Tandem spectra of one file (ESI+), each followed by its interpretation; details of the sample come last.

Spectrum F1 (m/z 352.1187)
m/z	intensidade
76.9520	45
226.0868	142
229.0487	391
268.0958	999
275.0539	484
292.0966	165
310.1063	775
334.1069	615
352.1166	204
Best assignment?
Likely formula C20H17NO5 ([M+H]+, ion C20H18NO5+). Estimated probability 0.87. It comes off at 34.5 min.
Fragment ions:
226.0868: C14H12NO2+ loss of C6H6O3
229.0487: C13H9O4+ loss of C7H9NO
268.0958: C16H14NO3+ loss of C4H4O2
292.0966: C18H14NO3+ loss of C2H4O2
310.1063: C18H16NO4+ loss of C2H2O
334.1069: C20H16NO4+ loss of H2O
352.1166: C20H18NO5+ precursor

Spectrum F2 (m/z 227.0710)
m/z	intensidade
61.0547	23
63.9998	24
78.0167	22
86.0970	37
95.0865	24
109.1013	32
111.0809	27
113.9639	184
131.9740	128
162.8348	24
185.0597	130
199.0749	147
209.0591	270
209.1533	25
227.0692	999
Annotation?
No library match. No formula scored well. Losses from the precursor: H2O to 209.0591, CO to 199.0749, C2H2O to 185.0597. By mass alone: 86.0970 C5H12N+. It comes off at 34.6 min.

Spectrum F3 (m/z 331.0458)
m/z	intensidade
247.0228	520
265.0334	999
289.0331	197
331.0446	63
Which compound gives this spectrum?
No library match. Formula candidates: C16H11O8+ 0.78; C17H15O3S2+ 0.16. Assuming C16H11O8+: fragment formulas: 289.0331 C14H9O7+, 265.0334 C12H9O7+, 247.0228 C12H7O6+. It comes off at 34.6 min.

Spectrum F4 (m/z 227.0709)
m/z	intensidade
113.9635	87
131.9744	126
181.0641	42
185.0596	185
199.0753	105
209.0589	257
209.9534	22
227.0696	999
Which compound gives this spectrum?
Likely formula C14H10O3 ([M+H]+, ion C14H11O3+). Estimated probability 0.74. It comes off at 34.5 min.
Fragment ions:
181.0641: C13H9O+ loss of CH2O2
185.0596: C12H9O2+ loss of C2H2O
199.0753: C13H11O2+ loss of CO
209.0589: C14H9O2+ loss of H2O
227.0696: C14H11O3+ precursor
Chance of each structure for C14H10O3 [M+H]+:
16% 9,10-dihydroxy-2H-anthracen-1-one, O=C1CC=Cc2c1c(O)c1ccccc1c2O
9% Dithranol, O=C1c2c(O)cccc2Cc2cccc(O)c21
5% 3-methyl-1H-benzo[g]isochromene-5,10-dione, CC1=CC2=C(CO1)C(=O)c1ccccc1C2=O
70% something else

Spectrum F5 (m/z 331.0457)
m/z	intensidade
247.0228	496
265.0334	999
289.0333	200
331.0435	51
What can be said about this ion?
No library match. Formula candidates: C16H11O8+ 0.80; C17H15O3S2+ 0.09. Assuming C16H11O8+: peaks explained: 289.0333 C14H9O7+, 265.0334 C12H9O7+, 247.0228 C12H7O6+. Losses from the precursor: C2H2O to 289.0333. It comes off at 34.5 min.

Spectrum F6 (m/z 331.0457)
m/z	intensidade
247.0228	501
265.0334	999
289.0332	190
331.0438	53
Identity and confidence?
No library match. Formula candidates: C16H11O8+ 0.86; C11H16NaO8S+ 0.11. Assuming C16H11O8+: fragments: 289.0332 C14H9O7+, 265.0334 C12H9O7+, 247.0228 C12H7O6+. Losses from the precursor: C2H2O to 289.0332. It comes off at 34.7 min.

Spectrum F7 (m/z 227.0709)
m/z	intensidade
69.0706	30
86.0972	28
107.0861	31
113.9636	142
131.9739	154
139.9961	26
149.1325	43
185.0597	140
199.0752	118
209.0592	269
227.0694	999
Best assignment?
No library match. No formula scored well. Losses from the precursor: H2O to 209.0592, CO to 199.0752, C2H2O to 185.0597. By mass alone: 86.0972 C5H12N+, 69.0706 C5H9+. It comes off at 34.6 min.

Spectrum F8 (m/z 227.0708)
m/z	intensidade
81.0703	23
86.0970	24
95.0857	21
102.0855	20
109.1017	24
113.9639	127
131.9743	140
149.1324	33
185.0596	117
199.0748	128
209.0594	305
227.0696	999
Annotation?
Likely formula C14H10O3 ([M+H]+, ion C14H11O3+). Estimated probability 0.74. It comes off at 34.6 min.
Fragment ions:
185.0596: C12H9O2+ loss of C2H2O
199.0748: C13H11O2+ loss of CO
209.0594: C14H9O2+ loss of H2O
227.0696: C14H11O3+ precursor
Chance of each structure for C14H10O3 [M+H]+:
16% 9,10-dihydroxy-2H-anthracen-1-one, O=C1CC=Cc2c1c(O)c1ccccc1c2O
9% Dithranol, O=C1c2c(O)cccc2Cc2cccc(O)c21
5% 3-methyl-1H-benzo[g]isochromene-5,10-dione, CC1=CC2=C(CO1)C(=O)c1ccccc1C2=O
70% something else

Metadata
Organism or sample type: Streptomyces coelicolor
Acquired on: Diones UltiMate 3000
Preparation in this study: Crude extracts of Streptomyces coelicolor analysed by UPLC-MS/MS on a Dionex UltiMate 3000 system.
Dataset: Streptomyces data August 2019
